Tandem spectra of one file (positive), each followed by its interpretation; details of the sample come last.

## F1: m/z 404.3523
81.0701:1.81
85.1012:1.53
91.0543:1.20
93.0699:2.26
95.0856:1.52
121.0649:100.00 "C8H9O+"
138.0914:35.40 "C8H12NO+"
404.3546:28.08 "C24H47NNaO2+ precursor"
Interpretation: Tentative composition C24H47NNaO2+. This ion alone may not settle the call. Elutes at 414 s.

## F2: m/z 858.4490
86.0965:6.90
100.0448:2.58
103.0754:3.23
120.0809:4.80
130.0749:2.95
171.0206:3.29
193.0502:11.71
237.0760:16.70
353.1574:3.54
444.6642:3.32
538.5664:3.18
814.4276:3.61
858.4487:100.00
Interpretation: By mass alone: 120.0809 C8H10N+, 103.0754 C5H11O2+, 86.0965 C5H12N+. Elutes at 201 s.

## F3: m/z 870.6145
79.9883:1.92
81.0702:13.24 "C6H9+"
86.9408:1.90
87.0439:4.44 "C4H7O2+"
89.0597:36.40 "C4H9O2+"
95.0853:15.77 "C7H11+"
107.0853:2.28
109.1011:3.24
121.1015:3.81
131.0710:2.09
133.0858:23.44 "C6H13O3+"
147.1180:2.01
177.1126:10.81 "C8H17O4+"
307.2629:100.00 "C20H35O2+"
338.2296:2.26
655.8179:2.19
Interpretation: Tentative composition C44H88NO15+. Elutes at 375 s.
Possible structures for C44H84O15 [M+NH4]+ (probability): CCCCCC=CCC=CCCCCCCCC(=O)OCCOCCOCCOCCOCCOCCOCCOCCOCCOCCOCCOCCOCCO (in silico) (14%); not listed (86%)

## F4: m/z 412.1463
81.0702:8.31 "C6H9+"
84.0447:3.48
84.0810:10.29 "C5H10N+"
86.0602:26.76 "C4H8NO+"
86.0967:31.81 "C5H12N+"
98.0603:2.64
110.0714:18.70 "C5H8N3+"
115.0388:4.21 "C5H7O3+"
115.0865:13.60 "C5H11N2O+"
116.0710:8.70 "C5H10NO2+"
118.0687:81.25
120.0811:34.38 "C8H10N+"
123.1168:26.10 "C9H15+"
126.0555:3.41
127.0870:4.40 "C6H11N2O+"
129.1022:18.09 "C6H13N2O+"
136.0761:4.07 "C8H10NO+"
143.0820:4.11 "C6H11N2O2+"
143.1181:7.81 "C7H15N2O+"
155.0820:3.47
157.9941:6.57
169.1338:8.03 "C9H17N2O+"
171.0770:13.27 "C7H11N2O3+"
173.0923:7.40 "C7H13N2O3+"
183.1498:9.61 "C10H19N2O+"
197.1281:3.08
198.0255:100.00
200.1462:9.48
211.1444:4.20 "C11H19N2O2+"
228.1722:6.57
235.1205:4.06
242.1500:17.75
332.1887:16.15
371.7451:2.58
395.1908:2.45
412.1466:28.15 "C16H22N5O8+ precursor"
Interpretation: Ion C16H22N5O8+, likely [M+H]+ of C16H21N5O8; structure open. This scan alone may not settle the call. Elutes at 127 s.
Possible structures for C16H21N5O8 [M+H]+ (probability): CCOC(=O)CC(Nc1ncnc2c1ncn2C1OC(CO)C(O)C1O)C(=O)O (in silico) (12%); CCOC(=O)C(CC(=O)O)Nc1ncnc2c1ncn2C1OC(CO)C(O)C1O (in silico) (4%); not listed (84%)

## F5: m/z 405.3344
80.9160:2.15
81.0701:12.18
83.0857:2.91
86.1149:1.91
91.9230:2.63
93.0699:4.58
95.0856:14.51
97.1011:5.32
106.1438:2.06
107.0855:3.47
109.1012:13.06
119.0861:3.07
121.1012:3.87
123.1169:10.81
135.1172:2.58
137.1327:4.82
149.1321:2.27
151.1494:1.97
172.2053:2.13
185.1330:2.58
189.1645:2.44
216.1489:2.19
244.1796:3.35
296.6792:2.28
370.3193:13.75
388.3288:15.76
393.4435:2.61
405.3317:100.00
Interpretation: By mass alone: 172.2053 C11H26N+, 149.1321 C11H17+, 137.1327 C10H17+, 135.1172 C10H15+, 123.1169 C9H15+, 121.1012 C9H13+, 119.0861 C9H11+, 109.1012 C8H13+, 107.0855 C8H11+, 97.1011 C7H13+, 95.0856 C7H11+, 93.0699 C7H9+, 83.0857 C6H11+, 81.0701 C6H9+. Elutes at 428 s.

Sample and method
Species: Homo sapiens
Acquired on: Q Exactive
Clinical group: no disease reported
Extract: methanol-water (1:1)
Method: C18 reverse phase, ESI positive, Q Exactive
Material: tooth powder
Project: phase2 1000 teeth
Keywords: Teeth, Stains
